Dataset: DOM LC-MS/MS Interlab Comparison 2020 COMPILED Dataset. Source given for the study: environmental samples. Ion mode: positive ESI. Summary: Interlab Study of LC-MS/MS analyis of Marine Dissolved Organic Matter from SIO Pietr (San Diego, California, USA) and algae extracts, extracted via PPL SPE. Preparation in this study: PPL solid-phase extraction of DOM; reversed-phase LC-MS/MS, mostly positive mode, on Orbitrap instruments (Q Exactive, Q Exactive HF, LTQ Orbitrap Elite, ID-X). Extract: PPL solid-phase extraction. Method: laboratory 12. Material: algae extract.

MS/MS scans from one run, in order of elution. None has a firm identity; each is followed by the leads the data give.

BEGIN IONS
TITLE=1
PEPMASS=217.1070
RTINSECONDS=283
155.0701 100 C8H11O3+ (C2H6O2 lost)
217.1067 77 C10H17O5+ (precursor)
173.0807 76 C8H13O4+ (C2H4O lost)
111.0443 46 C6H7O2+
129.0547 33 C6H9O3+ (C4H8O2 lost)
83.0498 18 C5H7O+
101.0601 17 C5H9O2+
89.0603 12 C4H9O2+
55.0551 11 C4H7+
199.0962 9 C10H15O4+ (H2O lost)
156.0738 6
127.0756 6 C7H11O2+ (C3H6O3 lost)
174.0841 5
85.0653 4
89.0237 3
151.9375 3
113.0601 3
87.0447 3
147.0650 3
83.0862 2
END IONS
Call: Tentatively Lactone G (AA-DEG), O=C1CCCCC(=O)OCCOCCO1 or a related isomer (C10H16O5, [M+H]+).
Candidates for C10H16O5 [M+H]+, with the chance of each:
  Lactone G (AA-DEG), O=C1CCCCC(=O)OCCOCCO1: 0.42
  other: 0.58

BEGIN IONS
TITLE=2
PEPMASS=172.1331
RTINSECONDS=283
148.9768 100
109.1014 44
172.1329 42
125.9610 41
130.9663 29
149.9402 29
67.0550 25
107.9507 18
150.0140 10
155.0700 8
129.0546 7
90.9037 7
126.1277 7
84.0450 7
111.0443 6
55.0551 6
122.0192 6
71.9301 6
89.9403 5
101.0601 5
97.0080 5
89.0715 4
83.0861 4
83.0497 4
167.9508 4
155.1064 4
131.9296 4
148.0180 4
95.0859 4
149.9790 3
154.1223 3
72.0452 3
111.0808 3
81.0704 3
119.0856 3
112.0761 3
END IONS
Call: C9H18NO2+; most likely C9H14O2 as [M+NH4]+. No structure assigned. Much of the strong signal is not assigned to this ion.

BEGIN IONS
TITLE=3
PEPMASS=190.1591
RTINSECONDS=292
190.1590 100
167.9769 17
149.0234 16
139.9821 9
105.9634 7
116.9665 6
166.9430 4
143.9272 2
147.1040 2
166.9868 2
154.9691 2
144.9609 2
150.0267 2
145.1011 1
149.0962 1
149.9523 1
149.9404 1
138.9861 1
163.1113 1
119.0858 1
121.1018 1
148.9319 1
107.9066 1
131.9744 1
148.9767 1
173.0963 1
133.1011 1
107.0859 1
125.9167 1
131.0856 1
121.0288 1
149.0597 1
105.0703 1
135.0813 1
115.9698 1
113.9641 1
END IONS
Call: Best ion formula, uncertain: C13H20N+. A better scan would help confirm this.

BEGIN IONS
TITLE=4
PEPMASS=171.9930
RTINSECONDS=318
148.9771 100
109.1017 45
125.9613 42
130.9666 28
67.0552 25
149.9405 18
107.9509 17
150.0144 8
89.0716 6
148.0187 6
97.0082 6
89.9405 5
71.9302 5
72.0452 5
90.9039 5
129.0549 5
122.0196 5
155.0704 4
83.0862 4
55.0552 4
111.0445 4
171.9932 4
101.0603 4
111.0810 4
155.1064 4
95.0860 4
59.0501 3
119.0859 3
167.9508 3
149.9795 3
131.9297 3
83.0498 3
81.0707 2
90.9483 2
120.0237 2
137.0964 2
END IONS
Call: Likely inorganic or metal-containing ion.

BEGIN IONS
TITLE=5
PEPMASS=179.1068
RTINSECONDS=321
179.1066 100 C11H15O2+ (precursor)
137.0962 59
133.1013 36
161.0961 29 C11H13O+ (H2O lost)
155.9747 20
56.9658 17
107.0860 16 C8H11+ (C3H4O2 lost)
121.0651 13 C8H9O+ (C3H6O lost)
95.0861 12 C7H11+ (C4H4O2 lost)
105.0703 12 C8H9+ (C3H6O2 lost)
119.0858 12 C9H11+ (C2H4O2 lost)
93.0705 11 C7H9+ (C4H6O2 lost)
146.9613 11
121.1016 9
151.1121 8 C10H15O+ (CO lost)
91.0550 8 C7H7+ (C4H8O2 lost)
109.1017 8 C8H13+ (C3H2O2 lost)
119.0492 7 C8H7O+ (C3H8O lost)
137.0597 7 C8H9O2+ (C3H6 lost)
128.9510 7
162.1281 7
131.9743 6
109.0651 5 C7H9O+ (C4H6O lost)
132.9589 5
58.0659 5
113.9641 5
95.0495 5 C6H7O+ (C5H8O lost)
135.0804 4 C9H11O+ (C2H4O lost)
55.9352 4
123.1168 4
81.0704 4 C6H9+ (C5H6O2 lost)
123.0806 4
133.0648 4 C9H9O+ (C2H6O lost)
140.9510 4
116.0019 4
120.0811 4
END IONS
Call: C11H15O2+; most likely C11H14O2 as [M+H]+. No structure assigned.
Candidates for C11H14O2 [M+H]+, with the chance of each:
  3-acetyl-2,4,4-trimethylcyclohexa-2,5-dien-1-one, CC(=O)C1=C(C)C(=O)C=CC1(C)C: 0.16
  2,6-dimethyl-6-(2-oxopropyl)cyclohexa-2,4-dien-1-one, CC(=O)CC1(C)C=CC=C(C)C1=O: 0.10
  5-acetyl-4,6,6-trimethylcyclohexa-2,4-dien-1-one, CC(=O)C1=C(C)C=CC(=O)C1(C)C: 0.07
  other: 0.67

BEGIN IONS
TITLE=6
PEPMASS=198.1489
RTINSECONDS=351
91.0548 100 C7H7+
198.1488 19 C11H20NO2+ (precursor)
135.1168 17
152.1434 14 C10H18N+ (CH2O2 lost)
69.0707 12 C5H9+
153.1274 8 C10H17O+ (CH3NO lost)
93.0704 7 C7H9+
107.0859 6 C8H11+ (C3H9NO2 lost)
97.0653 6 C6H9O+
92.0581 6
125.0026 5
181.1012 5
115.9643 5
81.0706 5 C6H9+
109.1016 5 C8H13+ (C3H7NO2 lost)
100.0762 4 C5H10NO+ (C6H10O lost)
74.0973 4 C4H12N+
111.0808 4
67.0550 4
95.0860 4
170.1542 3
133.9747 3
111.1170 3
79.0550 3
83.0862 3
139.0750 3
114.0916 3
106.0656 3
163.1114 3
121.1012 2
123.0807 2
END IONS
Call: Composition C11H20NO2+; not identified further. A better scan would help confirm this.

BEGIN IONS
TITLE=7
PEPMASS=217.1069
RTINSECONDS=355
155.0701 100 C8H11O3+ (C2H6O2 lost)
173.0808 78 C8H13O4+ (C2H4O lost)
217.1064 74 C10H17O5+ (precursor)
111.0443 46 C6H7O2+
129.0546 34 C6H9O3+ (C4H8O2 lost)
83.0498 18 C5H7O+
101.0601 14 C5H9O2+
89.0603 11 C4H9O2+
55.0551 10 C4H7+
199.0960 7 C10H15O4+ (H2O lost)
127.0754 6 C7H11O2+ (C3H6O3 lost)
156.0734 4
174.0844 4
89.0238 4
198.1483 4
85.0655 4
176.9715 3
147.0648 3
83.0865 3
87.0448 3
175.1117 3
153.9372 3
151.9372 2
130.0580 2
146.9615 2
111.0808 2
67.0552 2
END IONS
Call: Tentatively Lactone G (AA-DEG), O=C1CCCCC(=O)OCCOCCO1 or a related isomer (C10H16O5, [M+H]+).
Candidates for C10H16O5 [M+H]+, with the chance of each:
  Lactone G (AA-DEG), O=C1CCCCC(=O)OCCOCCO1: 0.41
  other: 0.59

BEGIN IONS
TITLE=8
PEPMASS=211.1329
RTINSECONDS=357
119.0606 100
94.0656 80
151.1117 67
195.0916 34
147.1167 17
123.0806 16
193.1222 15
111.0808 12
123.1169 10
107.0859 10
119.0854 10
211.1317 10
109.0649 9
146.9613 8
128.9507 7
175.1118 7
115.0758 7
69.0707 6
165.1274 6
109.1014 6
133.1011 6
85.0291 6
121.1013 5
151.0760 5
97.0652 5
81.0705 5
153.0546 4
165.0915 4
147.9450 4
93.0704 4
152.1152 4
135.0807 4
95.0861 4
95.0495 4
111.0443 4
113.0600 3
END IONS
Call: C12H19O3+; most likely C12H18O3 as [M+H]+. No structure assigned. Much of the strong signal is not assigned to this ion.

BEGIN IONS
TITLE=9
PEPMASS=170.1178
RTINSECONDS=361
146.9612 100
128.9507 76
97.1016 58 C7H13+ (C2H3NO2 lost)
125.0961 54
83.0861 51 C6H11+ (C3H5NO2 lost)
107.0858 47 C8H11+ (CH5NO2 lost)
170.1175 38 C9H16NO2+ (precursor)
124.1121 30 C8H14N+ (CH2O2 lost)
109.0650 27 C7H9O+ (C2H7NO lost)
55.0551 27 C4H7+
79.0549 24 C6H7+ (C3H9NO2 lost)
142.1225 23 C8H16NO+ (CO lost)
148.0183 21
89.0715 21
81.0706 20 C6H9+ (C3H7NO2 lost)
135.0804 19 C9H11O+ (H2O + NH3 lost)
72.0451 19 C3H6NO+ (C6H10O lost)
97.0081 19
111.0807 18 C7H11O+ (C2H5NO lost)
67.0550 16 C5H7+
146.9800 15
93.0703 15 C7H9+ (C2H7NO2 lost)
153.0909 14 C9H13O2+ (NH3 lost)
55.9353 13
123.0805 12
120.0237 11
111.0444 11 C6H7O2+ (C3H9N lost)
88.9690 9
86.0607 9 C4H8NO+ (C5H8O lost)
109.1014 9 C8H13+ (CH3NO2 lost)
69.0706 8 C5H9+
130.0080 8
110.0682 8
100.1125 7 C6H14N+ (C3H2O2 lost)
57.0708 7 C4H9+
83.0498 7 C5H7O+ (C4H9NO lost)
END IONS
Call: Composition C9H16NO2+; not identified further. May be an in-source fragment.

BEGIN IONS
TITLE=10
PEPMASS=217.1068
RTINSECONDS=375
155.0703 100 C8H11O3+ (C2H6O2 lost)
217.1066 76 C10H17O5+ (precursor)
173.0809 73 C8H13O4+ (C2H4O lost)
111.0444 44 C6H7O2+
129.0547 30 C6H9O3+ (C4H8O2 lost)
83.0498 17 C5H7O+
101.0602 12 C5H9O2+
89.0603 12 C4H9O2+
55.0551 11 C4H7+
199.0963 7 C10H15O4+ (H2O lost)
174.0846 6
156.0737 5
127.0755 5 C7H11O2+ (C3H6O3 lost)
89.0240 4 C3H5O3+
87.0448 3
83.0863 3
153.9366 3
151.9381 3
113.0602 3
147.0653 3
176.9719 2
112.0481 2
146.9615 2
85.0656 2
175.1115 2
END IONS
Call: Tentatively Lactone G (AA-DEG), O=C1CCCCC(=O)OCCOCCO1 or a related isomer (C10H16O5, [M+H]+).
Candidates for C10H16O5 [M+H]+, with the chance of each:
  Lactone G (AA-DEG), O=C1CCCCC(=O)OCCOCCO1: 0.41
  other: 0.59

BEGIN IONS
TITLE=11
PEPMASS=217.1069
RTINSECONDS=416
155.0700 100 C8H11O3+ (C2H6O2 lost)
173.0806 83 C8H13O4+ (C2H4O lost)
217.1063 78 C10H17O5+ (precursor)
111.0443 51 C6H7O2+
129.0545 31 C6H9O3+ (C4H8O2 lost)
83.0497 18 C5H7O+
101.0600 17 C5H9O2+
55.0551 14 C4H7+
89.0603 14 C4H9O2+
199.0959 7
156.0737 6
127.0752 5 C7H11O2+ (C3H6O3 lost)
174.0841 5
89.0240 4 C3H5O3+
151.9377 4
87.0447 4 C4H7O2+
85.0655 4 C5H9O+
175.1122 4
83.0860 4
176.9714 3
113.0599 3
146.9610 3
153.9369 3
111.0805 2
194.9827 2
112.0475 2
128.9506 2
121.1011 2
122.0317 2
159.1164 2
END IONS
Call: Tentatively Lactone G (AA-DEG), O=C1CCCCC(=O)OCCOCCO1 or a related isomer (C10H16O5, [M+H]+).
Candidates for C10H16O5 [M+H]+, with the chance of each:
  Lactone G (AA-DEG), O=C1CCCCC(=O)OCCOCCO1: 0.41
  other: 0.59

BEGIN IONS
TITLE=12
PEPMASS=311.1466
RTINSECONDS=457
311.1465 100 C14H24NaO6+ (precursor)
123.0807 41
237.1094 41 C11H18NaO4+ (C3H6O2 lost)
123.0419 33 C5H8NaO2+
97.0655 27 C6H9O+
109.0656 21 C7H9O+
99.0448 20 C5H7O2+
113.0602 20 C6H9O2+
109.1016 20 C8H13+
111.0809 16 C7H11O+
137.0963 15
111.0447 14 C6H7O2+
81.0708 14 C6H9+
139.0753 13 C8H11O2+
193.0847 13 C9H14NaO3+
107.0860 13 C8H11+
95.0861 13 C7H11+
125.0964 13
121.1014 12
93.0706 12 C7H9+
69.0708 12 C5H9+
179.1063 12 C11H15O2+
101.0603 12 C5H9O2+
181.0850 11 C8H14NaO3+
67.0551 11 C5H7+
253.1408 10 C12H22NaO4+ (C2H2O2 lost)
153.0909 10 C9H13O2+
179.0681 10 C8H12NaO3+
83.0498 9 C5H7O+
119.0861 9 C9H11+
175.1112 9
251.1261 9 C12H20NaO4+ (C2H4O2 lost)
125.0602 9 C7H9O2+
85.0291 9 C4H5O2+
135.0804 9 C9H11O+
69.0342 7 C4H5O+
END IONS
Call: Best ion formula, uncertain: C14H24NaO6+.

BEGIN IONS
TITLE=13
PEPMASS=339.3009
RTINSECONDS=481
339.3003 100 C20H39N2O2+ (precursor)
297.2900 28 C18H37N2O+ (C2H2O lost)
280.2632 17 C18H34NO+ (C2H5NO lost)
95.0861 16 C7H11+
123.0805 15
109.1016 14 C8H13+
81.0705 13 C6H9+
69.0707 12 C5H9+
263.2364 10 C18H31O+ (C2H8N2O lost)
154.1227 8 C9H16NO+
83.0861 8 C6H11+
67.0549 8 C5H7+
245.2264 7 C18H29+ (C2H10N2O2 lost)
109.0652 7 C7H9O+
123.1170 7
97.1015 6 C7H13+
97.0652 6 C6H9O+
137.0959 6
133.1012 6
113.0601 6 C6H9O2+
121.1014 6
119.0858 6 C9H11+
107.0858 6 C8H11+
135.1167 5
322.2742 5 C20H36NO2+ (NH3 lost)
139.0749 5 C8H11O2+
57.0707 5 C4H9+
111.0808 5 C7H11O+
125.0961 5
111.0443 4 C6H7O2+
60.0452 4 C2H6NO+
55.0551 4 C4H7+
149.1326 4 C11H17+
279.2786 4
93.0704 3 C7H9+
147.1167 3 C11H15+
END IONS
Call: Best ion formula, uncertain: C20H39N2O2+. A better scan would help confirm this.

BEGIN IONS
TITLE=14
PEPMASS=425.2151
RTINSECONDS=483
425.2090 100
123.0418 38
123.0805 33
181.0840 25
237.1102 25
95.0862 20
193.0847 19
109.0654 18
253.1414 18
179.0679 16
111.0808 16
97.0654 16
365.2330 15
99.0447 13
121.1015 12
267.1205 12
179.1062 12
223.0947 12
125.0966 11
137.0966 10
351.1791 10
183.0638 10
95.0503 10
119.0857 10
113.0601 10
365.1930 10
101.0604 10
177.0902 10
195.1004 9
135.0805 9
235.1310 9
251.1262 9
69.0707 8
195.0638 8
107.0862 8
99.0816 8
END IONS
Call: Formula candidates: C20H34NaO8+, score 0.14. Fragments with one fitting formula: 119.0857 C9H11+, 107.0862 C8H11+, 101.0604 C5H9O2+, 99.0816 C6H11O+, 99.0447 C5H7O2+, 95.0862 C7H11+, 95.0503 C6H7O+, 69.0707 C5H9+.

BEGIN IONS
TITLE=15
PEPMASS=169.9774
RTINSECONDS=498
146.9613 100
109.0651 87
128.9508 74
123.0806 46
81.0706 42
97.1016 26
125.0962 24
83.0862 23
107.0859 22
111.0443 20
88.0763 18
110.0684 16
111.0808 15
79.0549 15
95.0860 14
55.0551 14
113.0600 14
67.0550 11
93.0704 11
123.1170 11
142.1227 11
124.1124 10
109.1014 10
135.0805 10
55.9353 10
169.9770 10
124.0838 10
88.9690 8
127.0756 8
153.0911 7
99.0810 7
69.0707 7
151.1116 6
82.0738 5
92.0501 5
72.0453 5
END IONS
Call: Likely inorganic or metal-containing ion. A better scan would help confirm this.

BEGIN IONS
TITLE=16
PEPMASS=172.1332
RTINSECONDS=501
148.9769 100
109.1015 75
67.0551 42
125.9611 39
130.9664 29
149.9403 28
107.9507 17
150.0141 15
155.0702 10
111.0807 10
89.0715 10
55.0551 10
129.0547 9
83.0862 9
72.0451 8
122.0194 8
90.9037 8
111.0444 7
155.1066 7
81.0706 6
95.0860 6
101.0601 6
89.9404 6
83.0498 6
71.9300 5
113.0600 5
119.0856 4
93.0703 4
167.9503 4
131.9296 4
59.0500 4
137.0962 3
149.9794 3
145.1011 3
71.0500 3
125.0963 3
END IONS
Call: C9H18NO2+; most likely C9H14O2 as [M+NH4]+. No structure assigned. Much of the strong signal is not assigned to this ion.
